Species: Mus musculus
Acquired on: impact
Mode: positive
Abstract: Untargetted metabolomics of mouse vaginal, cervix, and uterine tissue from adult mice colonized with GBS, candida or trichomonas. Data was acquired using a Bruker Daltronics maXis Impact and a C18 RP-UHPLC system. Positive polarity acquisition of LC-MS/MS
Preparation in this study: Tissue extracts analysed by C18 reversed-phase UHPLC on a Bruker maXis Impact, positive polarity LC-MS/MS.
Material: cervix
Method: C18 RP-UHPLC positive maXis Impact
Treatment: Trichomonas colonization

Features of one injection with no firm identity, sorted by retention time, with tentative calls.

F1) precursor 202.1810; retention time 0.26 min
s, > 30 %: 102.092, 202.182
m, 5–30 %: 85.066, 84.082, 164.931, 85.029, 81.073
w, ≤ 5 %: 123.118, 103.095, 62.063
[M+H]+ of C11H23NO2, probably 4-Hydroxy-1-(2-hydroxyethyl)-2,2,6,6-tetramethylpiperidine, CC1(C)CC(O)CC(C)(C)N1CCO.
Candidates for C11H23NO2 [M+H]+, with the chance of each: 78% 4-Hydroxy-1-(2-hydroxyethyl)-2,2,6,6-tetramethylpiperidine, CC1(C)CC(O)CC(C)(C)N1CCO; 3% 1-hydroxy-2,2,6-trimethyl-6-propylpiperidin-4-ol, CCCC1(C)CC(O)CC(C)(C)N1O; 19% other
Assigned peaks: 84.082 C5H10N+ tetrahydropyridinium (piperidine type); 85.029 C4H5O2+; 85.066 C5H9O+; 102.092 C5H12NO+; 123.118 C9H15+; 202.182 C11H24NO2+ (precursor)

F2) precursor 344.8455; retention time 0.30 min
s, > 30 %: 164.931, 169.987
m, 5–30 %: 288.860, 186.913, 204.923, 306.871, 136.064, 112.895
Likely inorganic or metal-containing ion.

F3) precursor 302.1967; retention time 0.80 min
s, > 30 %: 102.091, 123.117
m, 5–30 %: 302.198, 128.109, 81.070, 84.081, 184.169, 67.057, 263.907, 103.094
Tentatively CC1(C)CC(OC(=O)CCC(=O)O)CC(C)(C)N1CCO (C15H27NO5, [M+H]+).
Candidates for C15H27NO5 [M+H]+, with the chance of each: 65% CC1(C)CC(OC(=O)CCC(=O)O)CC(C)(C)N1CCO; 5% CC1(C)CC(O)CC(C)(C)N1CCOC(=O)CCC(=O)O; 4% CCON1C(C)(C)CC(OC(=O)CCC(=O)O)CC1(C)C; 3% CC(O)N1C(C)(C)CC(OC(=O)CCC(=O)O)CC1(C)C; 23% other
Assigned peaks: 81.070 C6H9+; 84.081 C5H10N+; 102.091 C5H12NO+; 123.117 C9H15+; 302.198 C15H28NO5+ (precursor)

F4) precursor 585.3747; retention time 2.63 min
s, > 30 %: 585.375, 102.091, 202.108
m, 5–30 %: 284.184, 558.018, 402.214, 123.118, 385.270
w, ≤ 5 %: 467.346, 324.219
Likely formula C30H52N2O9 ([M+H]+, ion C30H53N2O9+).
Assigned peaks: 102.091 C5H12NO+; 123.118 C9H15+; 202.108 C9H16NO4+; 324.219 C18H30NO4+; 385.270 C20H37N2O5+; 402.214 C19H32NO8+; 585.375 C30H53N2O9+ (precursor)

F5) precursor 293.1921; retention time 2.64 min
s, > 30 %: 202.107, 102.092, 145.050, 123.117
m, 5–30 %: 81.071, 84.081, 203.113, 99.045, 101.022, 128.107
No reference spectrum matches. No formula scored well. Fragments with one fitting formula: 123.117 C9H15+, 84.081 C5H10N+, 81.071 C6H9+.

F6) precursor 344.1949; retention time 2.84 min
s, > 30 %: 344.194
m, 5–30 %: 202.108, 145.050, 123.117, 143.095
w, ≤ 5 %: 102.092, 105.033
Ion formula probably C17H27N3NaO3+. Another ion of the same compound would help confirm this.
Assigned peaks: 102.092 C5H12NO+; 105.033 C5H3N3+•; 123.117 C9H15+; 145.050 C7H8NNaO+•; 202.108 C10H15N2NaO+•; 344.194 C17H27N3NaO3+ (precursor)

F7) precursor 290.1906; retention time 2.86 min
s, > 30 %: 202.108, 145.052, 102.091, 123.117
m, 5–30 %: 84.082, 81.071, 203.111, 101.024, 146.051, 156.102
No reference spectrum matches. No formula scored well. Fragments with one fitting formula: 123.117 C9H15+, 81.071 C6H9+.

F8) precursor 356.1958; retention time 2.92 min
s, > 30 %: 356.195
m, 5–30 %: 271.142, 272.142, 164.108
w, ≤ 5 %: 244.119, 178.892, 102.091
Likely formula C18H27N3O3 ([M+Na]+, ion C18H27N3NaO3+). Another ion of the same compound would help confirm this.
Assigned peaks: 164.108 C10H14NO+; 244.119 C12H17N2NaO2+•; 271.142 C14H20N2NaO2+; 356.195 C18H27N3NaO3+ (precursor)

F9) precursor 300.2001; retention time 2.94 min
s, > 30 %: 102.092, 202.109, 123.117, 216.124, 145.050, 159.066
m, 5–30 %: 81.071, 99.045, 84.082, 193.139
Probably not a sample metabolite as such: magnesium adduct ion, MgC12H31NO4Na+.

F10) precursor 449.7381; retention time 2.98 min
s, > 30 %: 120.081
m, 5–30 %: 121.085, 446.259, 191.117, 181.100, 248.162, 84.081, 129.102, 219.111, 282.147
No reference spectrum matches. No formula scored well. Fragments with one fitting formula: 120.081 C8H10N+, 84.081 C5H10N+. Possible markers: 120.081 (phenylalanine immonium).

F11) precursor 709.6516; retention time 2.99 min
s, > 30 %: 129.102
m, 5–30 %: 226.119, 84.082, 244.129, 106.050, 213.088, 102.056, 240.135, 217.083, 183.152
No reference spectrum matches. No formula scored well. Fragments with one fitting formula: 106.050 C3H8NO3+, 102.056 C4H8NO2+.

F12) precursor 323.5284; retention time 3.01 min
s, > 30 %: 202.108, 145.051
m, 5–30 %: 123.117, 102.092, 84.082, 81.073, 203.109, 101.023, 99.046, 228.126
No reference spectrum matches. No formula scored well. Fragments with one fitting formula: 123.117 C9H15+, 84.082 C5H10N+.

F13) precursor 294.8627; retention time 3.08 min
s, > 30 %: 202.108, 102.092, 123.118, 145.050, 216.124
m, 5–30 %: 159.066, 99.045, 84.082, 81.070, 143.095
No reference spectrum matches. No formula scored well. Fragments with one fitting formula: 84.082 C5H10N+, 81.070 C6H9+. Possible markers: 84.082 (lysine or pipecolate immonium).

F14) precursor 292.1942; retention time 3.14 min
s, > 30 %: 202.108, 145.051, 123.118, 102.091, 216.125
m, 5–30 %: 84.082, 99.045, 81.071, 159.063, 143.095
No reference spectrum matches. No formula scored well. Fragments with one fitting formula: 84.082 C5H10N+. Possible markers: 84.082 (lysine or pipecolate immonium).

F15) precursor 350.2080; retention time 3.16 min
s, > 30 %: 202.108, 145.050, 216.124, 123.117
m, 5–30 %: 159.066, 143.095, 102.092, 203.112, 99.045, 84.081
Likely formula C18H27N3O4 ([M+H]+, ion C18H28N3O4+). A better scan would help confirm this.
Candidates for C18H27N3O4 [M+H]+, with the chance of each: 6% Leu-Ala-Phe, CC(C)CC(N)C(=O)NC(C)C(=O)NC(Cc1ccccc1)C(=O)O; 6% Phe-Ala-Ile, CCC(C)C(NC(=O)C(C)NC(=O)C(N)Cc1ccccc1)C(=O)O; 4% Phe-Ile-Ala, CCC(C)C(NC(=O)C(N)Cc1ccccc1)C(=O)NC(C)C(=O)O; 4% Ala-Phe-Leu, CC(C)CC(NC(=O)C(Cc1ccccc1)NC(=O)C(C)N)C(=O)O; 4% Phe-Leu-Ala, CC(C)CC(NC(=O)C(N)Cc1ccccc1)C(=O)NC(C)C(=O)O; 76% other
Assigned peaks: 84.081 C5H10N+; 99.045 C5H7O2+; 102.092 C5H12NO+; 123.117 C9H15+; 145.050 C6H9O4+; 159.066 C7H11O4+; 202.108 C9H16NO4+; 216.124 C10H18NO4+

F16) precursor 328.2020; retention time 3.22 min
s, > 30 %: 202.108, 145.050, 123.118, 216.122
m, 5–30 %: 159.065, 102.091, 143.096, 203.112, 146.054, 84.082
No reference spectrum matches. No formula scored well. Fragments with one fitting formula: 123.118 C9H15+.

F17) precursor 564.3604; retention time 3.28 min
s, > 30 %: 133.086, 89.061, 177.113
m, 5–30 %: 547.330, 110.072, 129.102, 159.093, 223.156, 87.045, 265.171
[M+NH4]+ of C24H50O13, probably dodecaethylene glycol, OCCOCCOCCOCCOCCOCCOCCOCCOCCOCCOCCOCCO. A better scan would help confirm this.
Candidates for C24H50O13 [M+NH4]+, with the chance of each: 78% dodecaethylene glycol, OCCOCCOCCOCCOCCOCCOCCOCCOCCOCCOCCOCCO; 22% other
Assigned peaks: 87.045 C4H7O2+; 89.061 C4H9O2+; 133.086 C6H13O3+; 177.113 C8H17O4+; 223.156 C10H23O5+

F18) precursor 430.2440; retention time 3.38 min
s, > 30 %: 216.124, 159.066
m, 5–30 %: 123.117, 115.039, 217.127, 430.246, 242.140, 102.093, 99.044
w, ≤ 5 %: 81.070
[M+H]+ of C21H35NO8, probably COC(=O)CCC(=O)OCCN1C(C)(C)CC(OC(=O)CCC(=O)OC)CC1(C)C. Likely class: Carboxylic acids and derivatives.
Candidates for C21H35NO8 [M+H]+, with the chance of each: 78% COC(=O)CCC(=O)OCCN1C(C)(C)CC(OC(=O)CCC(=O)OC)CC1(C)C; 22% other
Assigned peaks: 81.070 C6H9+; 99.044 C5H7O2+; 102.093 C5H12NO+; 115.039 C5H7O3+; 123.117 C9H15+; 159.066 C7H11O4+; 216.124 C10H18NO4+; 242.140 C12H20NO4+; 430.246 C21H36NO8+ (precursor)

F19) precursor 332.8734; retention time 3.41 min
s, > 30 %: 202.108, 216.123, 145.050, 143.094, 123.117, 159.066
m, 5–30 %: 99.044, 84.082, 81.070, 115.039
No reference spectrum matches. No formula scored well. Fragments with one fitting formula: 123.117 C9H15+, 84.082 C5H10N+, 81.070 C6H9+. Possible markers: 84.082 (lysine or pipecolate immonium).

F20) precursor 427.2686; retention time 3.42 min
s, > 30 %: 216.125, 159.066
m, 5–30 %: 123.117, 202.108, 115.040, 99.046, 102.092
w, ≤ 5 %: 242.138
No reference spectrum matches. No formula scored well. Fragments with one fitting formula: 123.117 C9H15+, 115.040 C5H7O3+.

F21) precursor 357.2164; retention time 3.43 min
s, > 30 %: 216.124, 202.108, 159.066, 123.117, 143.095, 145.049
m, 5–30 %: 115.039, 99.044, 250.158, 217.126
Probably not a sample metabolite as such: magnesium adduct ion, MgC17H34N2O2Cl+.

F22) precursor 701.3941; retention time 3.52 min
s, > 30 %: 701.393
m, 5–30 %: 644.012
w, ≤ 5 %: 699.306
Composition C30H62NaO16+; not identified further. Another ion of the same compound would help confirm this.

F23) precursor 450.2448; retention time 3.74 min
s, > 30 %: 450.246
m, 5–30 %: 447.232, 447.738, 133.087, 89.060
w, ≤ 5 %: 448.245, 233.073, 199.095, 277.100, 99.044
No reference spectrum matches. No formula scored well. Fragments with one fitting formula: 133.087 C6H13O3+, 89.060 C4H9O2+. Possible markers: 133.087 (polyethylene glycol unit), 89.060 (polyethylene glycol unit).

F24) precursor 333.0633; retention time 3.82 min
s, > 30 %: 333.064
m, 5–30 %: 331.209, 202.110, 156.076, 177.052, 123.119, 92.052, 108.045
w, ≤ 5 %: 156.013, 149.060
Likely formula C12H14N4O4S ([M+Na]+, ion C12H14N4NaO4S+).

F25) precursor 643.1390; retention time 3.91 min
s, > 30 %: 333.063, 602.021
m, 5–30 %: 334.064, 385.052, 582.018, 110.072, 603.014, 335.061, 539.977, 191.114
Ion formula probably C24H28N8NaO8S2+.
Assigned peaks: 110.072 C5H8N3+; 191.114 C6H15N4O3+

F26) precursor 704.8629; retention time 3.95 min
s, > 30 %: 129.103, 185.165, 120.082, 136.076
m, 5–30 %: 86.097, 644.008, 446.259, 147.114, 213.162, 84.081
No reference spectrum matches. No formula scored well. Fragments with one fitting formula: 147.114 C6H15N2O2+, 120.082 C8H10N+, 86.097 C5H12N+, 84.081 C5H10N+. Possible markers: 120.082 (phenylalanine immonium), 86.097 (leucine or isoleucine immonium), 84.081 (lysine or pipecolate immonium).

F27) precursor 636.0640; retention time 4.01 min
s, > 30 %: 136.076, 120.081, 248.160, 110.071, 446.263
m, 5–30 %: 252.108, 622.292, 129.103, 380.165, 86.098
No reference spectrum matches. No formula scored well. Fragments with one fitting formula: 120.081 C8H10N+. Possible markers: 120.081 (phenylalanine immonium).

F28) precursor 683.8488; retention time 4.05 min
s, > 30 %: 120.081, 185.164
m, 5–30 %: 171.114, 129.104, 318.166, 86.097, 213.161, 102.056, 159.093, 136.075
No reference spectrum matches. No formula scored well. Fragments with one fitting formula: 171.114 C8H15N2O2+, 129.104 C6H13N2O+, 120.081 C8H10N+, 86.097 C5H12N+. Possible markers: 120.081 (phenylalanine immonium), 86.097 (leucine or isoleucine immonium).

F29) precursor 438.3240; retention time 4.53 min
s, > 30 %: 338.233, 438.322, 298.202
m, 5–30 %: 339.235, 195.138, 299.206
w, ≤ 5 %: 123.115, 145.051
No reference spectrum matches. Candidate ion formulas, none certain: C25H44NO5+, score 0.38.

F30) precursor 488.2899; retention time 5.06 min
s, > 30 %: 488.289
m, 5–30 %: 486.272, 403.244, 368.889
Ion formula probably C28H39N3NaO3+. A better scan would help confirm this.
